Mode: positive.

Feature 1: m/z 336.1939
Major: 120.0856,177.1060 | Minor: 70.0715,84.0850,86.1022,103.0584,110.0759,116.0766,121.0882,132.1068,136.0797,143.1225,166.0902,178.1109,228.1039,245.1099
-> The ion is C17H26N3O4+. This scan alone may not settle the call. Some main peaks are unassigned, so the spectrum may be mixed. Retention 3.6 min.

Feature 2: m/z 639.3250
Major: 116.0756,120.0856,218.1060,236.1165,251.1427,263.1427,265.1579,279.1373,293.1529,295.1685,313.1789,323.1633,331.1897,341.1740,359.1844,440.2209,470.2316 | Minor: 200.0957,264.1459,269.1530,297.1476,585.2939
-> Tentative composition C30H47N4O11+. Retention 3.6 min.
Peak assignments: 200.0957: C12H12N2O+•; 218.1060: C12H14N2O2+•; 236.1165: C12H16N2O3+•; 265.1579: C14H21N2O3+; 269.1530: C13H21N2O4+; 279.1373: C14H19N2O4+; 293.1529: C15H21N2O4+; 295.1685: C15H23N2O4+; 297.1476: C14H21N2O5+; 313.1789: C15H25N2O5+; 323.1633: C16H23N2O5+; 331.1897: C15H27N2O6+; 341.1740: C16H25N2O6+; 359.1844: C16H27N2O7+; 585.2939: C30H41N4O8+ (loss of 3 H2O)
Structure candidates for C30H46N4O11 [M+H]+, most likely first: CC(C)CC(NC(=O)C(NCC(=O)C(O)C(O)C(O)CO)C(C)O)C(=O)NC(Cc1ccccc1)C(=O)N1CCCC1C(=O)O (in silico): 14%; other: 86%

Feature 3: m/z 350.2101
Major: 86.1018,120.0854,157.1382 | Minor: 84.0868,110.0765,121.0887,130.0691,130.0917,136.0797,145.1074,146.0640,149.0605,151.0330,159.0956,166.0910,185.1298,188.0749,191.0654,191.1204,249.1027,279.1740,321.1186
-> The ion is C18H28N3O4+. This scan alone may not settle the call. Some main peaks are unassigned, so the spectrum may be mixed. Retention 3.6 min.

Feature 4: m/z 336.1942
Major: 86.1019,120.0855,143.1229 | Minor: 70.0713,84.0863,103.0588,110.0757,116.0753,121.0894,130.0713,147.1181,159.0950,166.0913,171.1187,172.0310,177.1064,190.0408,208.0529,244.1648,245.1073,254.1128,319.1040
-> The ion is C17H26N3O4+. Some main peaks are unassigned, so the spectrum may be mixed. Retention 3.6 min.

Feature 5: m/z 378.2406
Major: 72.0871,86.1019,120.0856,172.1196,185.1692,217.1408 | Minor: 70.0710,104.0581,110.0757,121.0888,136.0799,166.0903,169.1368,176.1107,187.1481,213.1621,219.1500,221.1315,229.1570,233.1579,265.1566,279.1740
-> Tentative composition C20H32N3O4+. Some main peaks are unassigned, so the spectrum may be mixed. Retention 3.6 min.

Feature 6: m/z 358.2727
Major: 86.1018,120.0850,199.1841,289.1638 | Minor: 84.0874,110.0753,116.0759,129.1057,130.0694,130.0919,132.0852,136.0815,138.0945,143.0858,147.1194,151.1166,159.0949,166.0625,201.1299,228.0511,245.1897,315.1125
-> The ion is C18H36N3O4+. This scan alone may not settle the call. Some main peaks are unassigned, so the spectrum may be mixed. Retention 3.7 min.

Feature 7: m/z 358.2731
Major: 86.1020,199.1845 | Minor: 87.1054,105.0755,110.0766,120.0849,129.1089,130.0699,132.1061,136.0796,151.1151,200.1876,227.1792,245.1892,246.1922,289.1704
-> Tentative composition C18H36N3O4+. Some main peaks are unassigned, so the spectrum may be mixed. Retention 3.7 min.

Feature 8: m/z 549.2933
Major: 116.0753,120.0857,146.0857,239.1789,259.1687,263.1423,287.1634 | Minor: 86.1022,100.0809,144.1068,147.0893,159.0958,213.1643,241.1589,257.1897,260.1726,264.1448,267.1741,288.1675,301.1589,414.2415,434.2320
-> Tentative composition C27H41N4O8+. Retention 3.7 min.
Peak assignments: 146.0857: C9H10N2+•; 263.1423: C14H19N2O3+; 287.1634: C13H23N2O5+; 434.2320: C22H32N3O6+

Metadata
Species: Mus musculus
Instrument: impact
Study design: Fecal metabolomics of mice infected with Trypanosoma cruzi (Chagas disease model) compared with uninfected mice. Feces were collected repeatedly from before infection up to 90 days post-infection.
Run details: treatment: Trypanosoma cruzi infection (CL+Luc); material: feces; extract: 50% methanol; health: Chagas disease (infected); method: LC-MS C18 positive ESI, maXis Impact; latitude and longitude as deposited: 32.84 N, 117.26 W; time: day 24 post-infection; infection phase: post
Tags: Chagas, fecal, Trypanosoma cruzi
